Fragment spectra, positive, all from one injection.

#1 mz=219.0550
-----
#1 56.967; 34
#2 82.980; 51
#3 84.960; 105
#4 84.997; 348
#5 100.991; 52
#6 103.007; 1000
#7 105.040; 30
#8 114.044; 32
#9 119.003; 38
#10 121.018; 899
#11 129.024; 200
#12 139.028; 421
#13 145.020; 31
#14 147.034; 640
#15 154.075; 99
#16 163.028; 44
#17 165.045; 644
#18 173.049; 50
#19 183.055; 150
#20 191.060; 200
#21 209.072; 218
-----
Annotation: Probably not a sample metabolite as such: calcium adduct ion, CaC8H14NO2Na+. Confidence 0.73. Retention 54 s.

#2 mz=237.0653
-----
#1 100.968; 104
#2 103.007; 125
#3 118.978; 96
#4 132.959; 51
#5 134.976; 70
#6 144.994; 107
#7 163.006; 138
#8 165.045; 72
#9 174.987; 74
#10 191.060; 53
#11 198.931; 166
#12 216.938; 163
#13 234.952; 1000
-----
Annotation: Likely inorganic or metal-containing ion. Confidence 0.80. Retention 54 s.

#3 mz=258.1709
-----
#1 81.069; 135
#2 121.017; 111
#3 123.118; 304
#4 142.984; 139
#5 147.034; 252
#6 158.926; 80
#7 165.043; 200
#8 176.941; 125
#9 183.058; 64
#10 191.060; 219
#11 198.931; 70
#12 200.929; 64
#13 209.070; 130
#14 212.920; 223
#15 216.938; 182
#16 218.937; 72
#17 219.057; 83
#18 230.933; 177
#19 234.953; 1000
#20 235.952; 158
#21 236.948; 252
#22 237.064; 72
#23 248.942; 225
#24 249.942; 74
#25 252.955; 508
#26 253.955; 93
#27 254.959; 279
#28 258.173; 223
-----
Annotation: Tentative composition C13H24NO4+. This spectrum alone may not be enough to confirm it. Some main peaks are unassigned, so the spectrum may be mixed. Retention 57 s.

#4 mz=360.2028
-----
#1 81.071; 97 "C6H9+"
#2 84.080; 46 "C5H10N+"
#3 102.092; 1000 "C5H12NO+"
#4 103.096; 61
#5 123.117; 357 "C9H15+"
#6 124.121; 34
#7 128.107; 88 "C7H14NO+"
#8 159.030; 60 "C6H7O5+"
#9 288.893; 30
#10 292.903; 32
#11 310.915; 49
#12 338.911; 97
#13 360.202; 317 "precursor"
-----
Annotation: C17H30NO7+; most likely C17H29NO7 as [M+H]+. No structure assigned. Confidence 0.89. Retention 79 s.
Ranked candidates for C17H29NO7 [M+H]+: CC1(C)CC(OC(=O)CC(CC(=O)O)C(=O)O)CC(C)(C)N1CCO (in silico), p=0.13; not listed, p=0.87

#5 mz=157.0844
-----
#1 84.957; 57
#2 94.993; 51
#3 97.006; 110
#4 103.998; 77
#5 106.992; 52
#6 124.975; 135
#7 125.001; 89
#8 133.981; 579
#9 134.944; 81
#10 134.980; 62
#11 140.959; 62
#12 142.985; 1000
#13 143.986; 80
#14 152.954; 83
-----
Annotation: Tentative composition C6H14NaO3+. This spectrum alone may not be enough to confirm it. Some main peaks are unassigned, so the spectrum may be mixed. Retention 84 s.

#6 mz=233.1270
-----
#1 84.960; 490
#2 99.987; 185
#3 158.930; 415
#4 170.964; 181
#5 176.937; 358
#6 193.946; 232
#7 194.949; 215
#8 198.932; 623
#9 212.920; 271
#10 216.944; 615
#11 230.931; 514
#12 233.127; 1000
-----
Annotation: Composition C11H18N2NaO2+; not identified further. This ion alone may not settle the call. Some main peaks are unassigned, so the spectrum may be mixed. Retention 127 s.

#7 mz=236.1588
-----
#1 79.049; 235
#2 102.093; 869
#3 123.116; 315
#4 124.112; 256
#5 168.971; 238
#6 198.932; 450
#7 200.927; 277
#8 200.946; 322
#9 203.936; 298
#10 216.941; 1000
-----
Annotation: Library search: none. Formula: undetermined. Retention 140 s.

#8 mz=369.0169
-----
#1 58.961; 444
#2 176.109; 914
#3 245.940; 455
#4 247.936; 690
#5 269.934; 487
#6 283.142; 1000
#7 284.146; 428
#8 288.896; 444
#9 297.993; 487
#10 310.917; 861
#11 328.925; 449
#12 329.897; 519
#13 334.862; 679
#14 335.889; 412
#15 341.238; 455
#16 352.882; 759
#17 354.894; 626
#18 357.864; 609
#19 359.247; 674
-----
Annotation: Likely inorganic or metal-containing ion. This scan alone may not settle the call. Confidence 0.76. Retention 165 s.

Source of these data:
Species: Mus musculus
Mass spectrometer: impact
Preparation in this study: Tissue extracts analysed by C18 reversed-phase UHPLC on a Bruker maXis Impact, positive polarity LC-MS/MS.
Run details: method: C18 RP-UHPLC positive maXis Impact; material: uterus; treatment: Trichomonas colonization
Keywords: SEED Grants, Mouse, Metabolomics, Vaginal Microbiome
